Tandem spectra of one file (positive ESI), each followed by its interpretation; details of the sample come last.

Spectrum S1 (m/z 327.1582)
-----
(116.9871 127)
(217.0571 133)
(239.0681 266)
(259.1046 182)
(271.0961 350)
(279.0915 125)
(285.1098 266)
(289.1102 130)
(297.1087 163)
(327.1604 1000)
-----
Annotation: Best ion formula, uncertain: C20H23O4+. tR 2.1 min.

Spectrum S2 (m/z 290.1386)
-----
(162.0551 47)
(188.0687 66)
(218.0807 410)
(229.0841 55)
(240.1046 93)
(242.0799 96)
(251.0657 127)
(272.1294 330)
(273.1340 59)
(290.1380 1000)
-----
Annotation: Ion C16H20NO4+, likely [M+H]+ of C16H19NO4; structure open. Likely class: Quinolines and derivatives. (p = 0.87). tR 2.1 min.
Ranked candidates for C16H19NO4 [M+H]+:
  Balfourodine, COc1cccc2c(=O)c3c(n(C)c12)OC(C(C)(C)O)C3 (0.12)
  COc1cccc2c3c(c(=O)n(C)c12)CC(C(C)(C)O)O3 (0.12)
  COc1c2c(nc3c(OC)cccc13)OC(C)(C)C(O)C2 (0.07)
  COc1c2c(nc3c(OC)cccc13)OC(C(C)(C)O)C2 (0.04)
  something else (0.65)
Peaks:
  162.0551 C9H8NO2+
  188.0687 C11H10NO2+
  218.0807 C12H12NO3+
  229.0841 C14H13O3+
  242.0799 C14H12NO3+
  272.1294 C16H18NO3+
  290.1380 C16H20NO4+ (precursor)

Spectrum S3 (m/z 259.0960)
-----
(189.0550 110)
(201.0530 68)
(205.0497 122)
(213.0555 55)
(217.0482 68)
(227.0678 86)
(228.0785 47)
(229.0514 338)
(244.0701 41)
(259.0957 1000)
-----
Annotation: Ion C15H15O4+, likely [M+H]+ of C15H14O4; structure open. (p = 0.87). tR 2.1 min.
Ranked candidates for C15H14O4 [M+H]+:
  Xanthoxyletin, COc1c2c(cc3oc(=O)ccc13)OC(C)(C)C=C2 (0.24)
  5-Methoxyseselin, COc1cc2c(c3oc(=O)ccc13)C=CC(C)(C)O2 (0.07)
  something else (0.69)
Peaks:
  189.0550 C11H9O3+
  201.0530 C12H9O3+
  205.0497 C11H9O4+
  213.0555 C13H9O3+
  217.0482 C12H9O4+
  227.0678 C14H11O3+
  259.0957 C15H15O4+ (precursor)

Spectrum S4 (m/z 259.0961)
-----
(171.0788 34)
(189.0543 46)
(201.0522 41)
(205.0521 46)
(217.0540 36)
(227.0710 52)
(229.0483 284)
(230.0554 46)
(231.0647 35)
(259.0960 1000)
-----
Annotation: Composition C15H15O4+; not identified further. This scan alone may not settle the call. (p = 0.97). tR 2.1 min.
Ranked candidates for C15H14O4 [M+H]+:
  5-Methoxyseselin, COc1cc2c(c3oc(=O)ccc13)C=CC(C)(C)O2 (0.06)
  Xanthoxyletin, COc1c2c(cc3oc(=O)ccc13)OC(C)(C)C=C2 (0.05)
  Alloxanthoxyletin, COc1cc2oc(=O)ccc2c2c1C=CC(C)(C)O2 (0.03)
  something else (0.86)
Peaks:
  171.0788 C12H11O+
  189.0543 C11H9O3+
  201.0522 C12H9O3+
  227.0710 C14H11O3+
  229.0483 C13H9O4+
  231.0647 C13H11O4+
  259.0960 C15H15O4+ (precursor)

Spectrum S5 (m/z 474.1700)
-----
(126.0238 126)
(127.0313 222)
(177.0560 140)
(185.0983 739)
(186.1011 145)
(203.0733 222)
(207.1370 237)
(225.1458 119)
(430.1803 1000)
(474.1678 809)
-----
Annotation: Precursor loses CO2 to 430.1803. tR 2.2 min.

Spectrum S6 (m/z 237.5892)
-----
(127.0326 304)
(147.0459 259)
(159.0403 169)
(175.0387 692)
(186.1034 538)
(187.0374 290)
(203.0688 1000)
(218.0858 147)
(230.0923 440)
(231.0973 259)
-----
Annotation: Not annotated. tR 2.2 min.

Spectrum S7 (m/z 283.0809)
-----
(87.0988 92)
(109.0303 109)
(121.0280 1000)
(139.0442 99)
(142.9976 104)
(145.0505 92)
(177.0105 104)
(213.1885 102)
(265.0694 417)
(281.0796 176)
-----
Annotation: Ion C13H15O7+, likely [M+H]+ of C13H14O7; structure open. (p = 0.77). tR 2.2 min.
Peaks:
  121.0280 C7H5O2+
  142.9976 C5H3O5+
  265.0694 C13H13O6+

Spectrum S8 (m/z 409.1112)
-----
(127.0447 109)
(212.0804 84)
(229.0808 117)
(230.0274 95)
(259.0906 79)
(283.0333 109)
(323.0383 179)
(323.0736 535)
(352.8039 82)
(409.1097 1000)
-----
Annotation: Best ion formula, uncertain: C17H22NaO10+. This scan alone may not settle the call. tR 2.2 min.

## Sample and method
Organism or sample type: Citrus sinensis
Instrument: maXis 4G
Preparation in this study: Ethanol extraction of leaf, budwood and root tissue; LC-MS/MS on a Bruker maXis 4G qTOF; ethanol blanks run on plates.
Sample metadata: health: Sick; extract: ethanol; genotype: rootstock Swingle; strain: Hamlin scion; material: Roots; setting: orchard grove; disease rating: 3
Project: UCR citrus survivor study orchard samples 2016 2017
